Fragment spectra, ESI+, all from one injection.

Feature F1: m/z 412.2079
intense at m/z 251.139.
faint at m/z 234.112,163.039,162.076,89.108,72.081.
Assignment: C19H30N3O7+; most likely C19H29N3O7 as [M+H]+. No structure assigned. Elutes at 116 s.
Peaks:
- m/z 251.139 C13H19N2O3+
- m/z 234.112 C13H16NO3+
- m/z 163.039 C9H7O3+
- m/z 89.108 C4H13N2+
- m/z 72.081 C4H10N+

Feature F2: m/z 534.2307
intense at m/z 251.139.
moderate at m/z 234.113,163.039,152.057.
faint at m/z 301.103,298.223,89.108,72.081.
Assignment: By mass alone: 89.108 C4H13N2+, 72.081 C4H10N+. Elutes at 116 s.

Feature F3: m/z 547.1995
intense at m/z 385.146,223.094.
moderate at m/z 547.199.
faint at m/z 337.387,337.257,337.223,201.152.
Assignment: Tentative composition C22H36NaO14+. Elutes at 233 s.
Peaks:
- m/z 547.199 precursor
- m/z 385.146 C16H26NaO9+
- m/z 223.094 C10H16NaO4+

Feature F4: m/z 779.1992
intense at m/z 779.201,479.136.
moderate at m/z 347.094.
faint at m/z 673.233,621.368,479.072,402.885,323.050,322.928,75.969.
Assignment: C33H40NaO20+; most likely C33H40O20 as [M+Na]+. No structure assigned. Elutes at 276 s.
Peaks:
- m/z 779.201 precursor
- m/z 347.094 C12H20NaO10+

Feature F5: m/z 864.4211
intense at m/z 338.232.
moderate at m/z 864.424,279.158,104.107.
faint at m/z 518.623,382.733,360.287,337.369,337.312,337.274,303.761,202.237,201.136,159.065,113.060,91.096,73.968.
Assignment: Tentative composition C40H66NO19+. This scan alone may not settle the call. Elutes at 278 s.
Peaks:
- m/z 864.424 precursor
- m/z 338.232 C19H32NO4+
- m/z 337.312 C22H41O2+
- m/z 337.274 C21H37O3+
- m/z 279.158 C16H23O4+
- m/z 159.065 C7H11O4+
- m/z 113.060 C6H9O2+

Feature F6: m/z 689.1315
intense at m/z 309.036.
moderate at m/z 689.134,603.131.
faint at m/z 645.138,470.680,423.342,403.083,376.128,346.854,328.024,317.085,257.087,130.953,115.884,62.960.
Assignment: Tentative composition C29H30NaO18+. Elutes at 281 s.
Peaks:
- m/z 689.134 precursor
- m/z 603.131 C26H28NaO15+
- m/z 403.083 C23H15O7+
- m/z 317.085 C11H18NaO9+
- m/z 309.036 C15H10NaO6+
- m/z 257.087 C8H17O9+

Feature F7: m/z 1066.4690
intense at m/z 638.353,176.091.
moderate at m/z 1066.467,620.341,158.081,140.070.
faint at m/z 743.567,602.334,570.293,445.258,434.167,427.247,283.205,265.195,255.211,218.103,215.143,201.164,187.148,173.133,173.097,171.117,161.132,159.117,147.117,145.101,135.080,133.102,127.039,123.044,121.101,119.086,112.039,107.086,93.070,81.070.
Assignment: By mass alone: 173.133 C13H17+, 161.132 C12H17+, 159.117 C12H15+, 145.101 C11H13+, 133.102 C10H13+, 127.039 C6H7O3+, 121.101 C9H13+, 119.086 C9H11+, 112.039 C5H6NO2+, 93.070 C7H9+, 81.070 C6H9+. Elutes at 293 s.

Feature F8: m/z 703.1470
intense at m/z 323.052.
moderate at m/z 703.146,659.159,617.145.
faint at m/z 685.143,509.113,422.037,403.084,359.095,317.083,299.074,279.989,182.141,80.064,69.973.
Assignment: Tentative composition C30H32NaO18+. This ion alone may not settle the call. Elutes at 302 s.
Peaks:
- m/z 703.146 precursor
- m/z 659.159 C29H32NaO16+
- m/z 617.145 C27H30NaO15+
- m/z 403.084 C14H20NaO12+
- m/z 359.095 C13H20NaO10+
- m/z 323.052 C16H12NaO6+
- m/z 317.083 C11H18NaO9+

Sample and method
Species: Capsicum annuum
Mass spectrometer: Orbitrap Fusion
Setting: botanical garden, adult live plants
Material: flower
Dataset: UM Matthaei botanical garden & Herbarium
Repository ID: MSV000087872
